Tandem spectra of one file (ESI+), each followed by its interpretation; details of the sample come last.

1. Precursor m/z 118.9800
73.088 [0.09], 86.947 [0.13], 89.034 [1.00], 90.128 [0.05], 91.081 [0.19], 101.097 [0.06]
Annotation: Reads as inorganic or metal-containing ion. This scan alone may not settle the call. Estimated probability 0.78. Observed at 595 s.

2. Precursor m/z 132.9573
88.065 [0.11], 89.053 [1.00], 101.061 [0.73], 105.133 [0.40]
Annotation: Reads as inorganic or metal-containing ion. This scan alone may not settle the call. Estimated probability 0.54. Observed at 595 s.

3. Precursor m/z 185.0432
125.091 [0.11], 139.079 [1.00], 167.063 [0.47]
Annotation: Ion formula probably C8H9O5+. This scan alone may not settle the call. Much of the strong signal is not assigned to this ion. Observed at 595 s.

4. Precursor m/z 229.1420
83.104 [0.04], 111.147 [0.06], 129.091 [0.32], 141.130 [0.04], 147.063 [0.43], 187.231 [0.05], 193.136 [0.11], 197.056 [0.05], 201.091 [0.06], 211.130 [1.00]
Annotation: Losses from the precursor: H2O to 211.130. Ion formula probably C12H21O4+. This scan alone may not settle the call. Observed at 596 s.

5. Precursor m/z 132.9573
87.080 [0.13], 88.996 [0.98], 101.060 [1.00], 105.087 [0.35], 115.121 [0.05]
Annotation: Reads as inorganic or metal-containing ion. This scan alone may not settle the call. Estimated probability 0.56. Observed at 596 s.

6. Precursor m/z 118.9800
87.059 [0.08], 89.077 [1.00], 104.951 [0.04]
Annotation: Reads as inorganic or metal-containing ion. This scan alone may not settle the call. Estimated probability 0.78. Observed at 596 s.

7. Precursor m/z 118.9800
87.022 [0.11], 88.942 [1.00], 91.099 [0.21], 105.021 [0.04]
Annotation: Reads as inorganic or metal-containing ion. This scan alone may not settle the call. Estimated probability 0.78. Observed at 597 s.

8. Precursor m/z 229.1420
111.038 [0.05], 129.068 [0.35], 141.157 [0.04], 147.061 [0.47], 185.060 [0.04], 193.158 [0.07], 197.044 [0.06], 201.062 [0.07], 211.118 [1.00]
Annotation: Composition C12H21O4+; not identified further. This scan alone may not settle the call. Much of the strong signal is not assigned to this ion. Observed at 597 s.

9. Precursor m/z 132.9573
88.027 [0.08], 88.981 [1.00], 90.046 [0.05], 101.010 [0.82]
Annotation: Reads as inorganic or metal-containing ion. This scan alone may not settle the call. Estimated probability 0.61. Observed at 597 s.

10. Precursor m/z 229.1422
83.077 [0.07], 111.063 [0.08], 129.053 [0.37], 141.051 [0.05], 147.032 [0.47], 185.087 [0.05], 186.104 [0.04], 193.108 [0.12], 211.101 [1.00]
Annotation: Ion formula probably C12H21O4+. This scan alone may not settle the call. Much of the strong signal is not assigned to this ion. Observed at 598 s.

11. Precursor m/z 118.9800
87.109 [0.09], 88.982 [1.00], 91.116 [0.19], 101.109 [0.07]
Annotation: Reads as inorganic or metal-containing ion. This scan alone may not settle the call. Estimated probability 0.78. Observed at 598 s.

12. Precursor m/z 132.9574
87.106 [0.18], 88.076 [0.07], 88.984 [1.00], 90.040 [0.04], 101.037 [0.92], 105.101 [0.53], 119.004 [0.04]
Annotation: Reads as inorganic or metal-containing ion. This scan alone may not settle the call. Estimated probability 0.65. Observed at 598 s.

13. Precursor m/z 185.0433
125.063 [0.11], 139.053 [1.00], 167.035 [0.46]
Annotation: Ion formula probably C8H9O5+. This scan alone may not settle the call. Much of the strong signal is not assigned to this ion. Observed at 598 s.

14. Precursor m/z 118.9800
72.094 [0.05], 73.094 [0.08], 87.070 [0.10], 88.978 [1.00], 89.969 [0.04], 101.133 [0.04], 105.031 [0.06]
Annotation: Reads as inorganic or metal-containing ion. This scan alone may not settle the call. Estimated probability 0.78. Observed at 599 s.

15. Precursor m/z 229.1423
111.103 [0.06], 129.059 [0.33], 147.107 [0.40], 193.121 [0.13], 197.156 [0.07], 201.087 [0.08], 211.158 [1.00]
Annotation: Losses from the precursor: 2 H2O to 193.121. Ion formula probably C12H21O4+. This scan alone may not settle the call. Much of the strong signal is not assigned to this ion. Observed at 599 s.

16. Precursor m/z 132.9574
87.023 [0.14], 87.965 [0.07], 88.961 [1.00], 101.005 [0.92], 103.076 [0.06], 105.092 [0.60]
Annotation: Reads as inorganic or metal-containing ion. This scan alone may not settle the call. Estimated probability 0.64. Observed at 599 s.

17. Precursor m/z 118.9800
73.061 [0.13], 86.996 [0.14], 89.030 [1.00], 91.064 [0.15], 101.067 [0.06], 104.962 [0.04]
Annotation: Reads as inorganic or metal-containing ion. This scan alone may not settle the call. Estimated probability 0.78. Observed at 600 s.

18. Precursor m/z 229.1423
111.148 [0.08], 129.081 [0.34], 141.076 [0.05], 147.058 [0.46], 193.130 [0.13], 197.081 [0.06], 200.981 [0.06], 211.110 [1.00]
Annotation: Ion formula probably C12H21O4+. This scan alone may not settle the call. Much of the strong signal is not assigned to this ion. Observed at 600 s.

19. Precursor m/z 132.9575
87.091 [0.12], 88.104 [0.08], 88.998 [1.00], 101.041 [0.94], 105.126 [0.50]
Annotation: Reads as inorganic or metal-containing ion. This scan alone may not settle the call. Estimated probability 0.64. Observed at 600 s.

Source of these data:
Source: Homo sapiens
Mass spectrometer: LTQ Orbitrap Velos (Thermo Scientific)
Material: maternal plasma
Title: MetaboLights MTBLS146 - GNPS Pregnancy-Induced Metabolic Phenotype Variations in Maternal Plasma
Keywords: Homo sapiens
